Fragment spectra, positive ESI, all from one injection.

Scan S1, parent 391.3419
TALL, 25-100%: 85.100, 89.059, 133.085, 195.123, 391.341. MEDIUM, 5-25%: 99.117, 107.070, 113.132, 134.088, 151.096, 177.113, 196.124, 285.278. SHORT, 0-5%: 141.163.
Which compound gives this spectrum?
Tentatively 2-[2-[2-(2-tetradecoxyethoxy)ethoxy]ethoxy]ethanol, CCCCCCCCCCCCCCOCCOCCOCCOCCO or a related isomer (C22H46O5, [M+H]+). RT 6.5 min.
Fragment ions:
  85.100 C6H13+
  99.117 C7H15+
  107.070 C4H11O3+
  113.132 C8H17+
  151.096 C6H15O4+
  285.278 C18H37O2+ loss of C4H10O3
  391.341 C22H47O5+ (precursor)
Candidates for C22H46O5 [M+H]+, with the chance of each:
  2-[2-[2-(2-tetradecoxyethoxy)ethoxy]ethoxy]ethanol, CCCCCCCCCCCCCCOCCOCCOCCOCCO 69%
  not listed 31%

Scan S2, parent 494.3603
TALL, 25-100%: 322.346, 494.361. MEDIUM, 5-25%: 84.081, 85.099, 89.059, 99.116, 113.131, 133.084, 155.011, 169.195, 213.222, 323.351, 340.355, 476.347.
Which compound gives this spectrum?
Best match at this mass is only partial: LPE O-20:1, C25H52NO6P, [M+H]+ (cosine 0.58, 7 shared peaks). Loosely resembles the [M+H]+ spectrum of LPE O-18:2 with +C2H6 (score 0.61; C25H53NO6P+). Formula: undetermined. Losses from the precursor: H2O to 476.347. Low-mass fragments fit 169.195 C12H25+, 99.116 C7H15+, 89.059 C4H9O2+, 84.081 C5H10N+. Commonly read as 89.059 (polyethylene glycol unit), 84.081 (lysine or pipecolate immonium), though other structures fit. RT 6.6 min.

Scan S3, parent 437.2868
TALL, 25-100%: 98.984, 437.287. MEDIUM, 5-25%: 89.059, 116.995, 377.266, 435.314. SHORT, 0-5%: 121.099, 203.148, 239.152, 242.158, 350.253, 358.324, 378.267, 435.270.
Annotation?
Ion formula probably C23H42NaO6+. This scan alone may not settle the call. RT 6.6 min.
Fragment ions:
  377.266 C23H37O4+ loss of H5NaO2
  437.287 C23H42NaO6+ (precursor)

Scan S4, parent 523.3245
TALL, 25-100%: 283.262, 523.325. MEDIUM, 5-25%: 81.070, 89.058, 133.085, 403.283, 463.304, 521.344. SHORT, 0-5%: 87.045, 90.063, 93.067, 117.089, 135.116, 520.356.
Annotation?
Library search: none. Formula: undetermined. Low-mass fragments fit 135.116 C10H15+, 81.070 C6H9+. RT 6.6 min.

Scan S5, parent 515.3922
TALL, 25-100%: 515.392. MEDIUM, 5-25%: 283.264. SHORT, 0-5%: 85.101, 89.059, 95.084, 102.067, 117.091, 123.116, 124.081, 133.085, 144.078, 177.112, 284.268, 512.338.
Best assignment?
Ion formula probably C27H56NaO7+. This ion alone may not settle the call. RT 6.6 min.

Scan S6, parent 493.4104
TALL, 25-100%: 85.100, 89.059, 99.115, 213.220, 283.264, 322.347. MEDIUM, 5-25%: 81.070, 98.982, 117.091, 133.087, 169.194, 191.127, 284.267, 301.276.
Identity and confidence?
Ion C27H57O7+, likely [M+H]+ of C27H56O7; structure open. This scan alone may not settle the call. RT 6.6 min.
Fragment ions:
  81.070 C6H9+
  85.100 C6H13+
  99.115 C7H15+
  117.091 C6H13O2+
  169.194 C12H25+
  191.127 C9H19O4+
  213.220 C14H29O+
Candidates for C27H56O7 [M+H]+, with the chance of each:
  CCCCCCCCCCCCCCCOCCOCCOCCOCCOCCOCCO 36%
  not listed 64%

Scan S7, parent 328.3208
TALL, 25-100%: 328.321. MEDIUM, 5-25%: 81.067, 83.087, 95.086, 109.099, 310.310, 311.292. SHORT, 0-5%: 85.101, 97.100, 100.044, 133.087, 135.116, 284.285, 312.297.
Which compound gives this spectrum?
Tentatively NAE 18:0, CCCCCCCCCCCCCCCCCC(=O)NCCO or a related isomer (C20H41NO2, [M+H]+). RT 6.6 min.
Fragment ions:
  85.101 C6H13+
  95.086 C7H11+
  97.100 C7H13+
  135.116 C10H15+ loss of C10H27NO2
  310.310 C20H40NO+ loss of H2O
  311.292 C20H39O2+ loss of NH3
  328.321 C20H42NO2+ (precursor)
Candidates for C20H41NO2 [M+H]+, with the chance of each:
  NAE 18:0, CCCCCCCCCCCCCCCCCC(=O)NCCO 58%
  not listed 42%

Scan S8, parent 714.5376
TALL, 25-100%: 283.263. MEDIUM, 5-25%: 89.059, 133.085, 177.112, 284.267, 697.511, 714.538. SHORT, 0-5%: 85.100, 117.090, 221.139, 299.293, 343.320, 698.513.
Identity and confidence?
Composition C36H76NO12+; not identified further. RT 6.7 min.

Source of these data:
Organism or sample type: Homo sapiens
MS platform: maXis
Material: feces (swab extract)
Extract: 90% ethanol
Data set: AMG 500 09202016
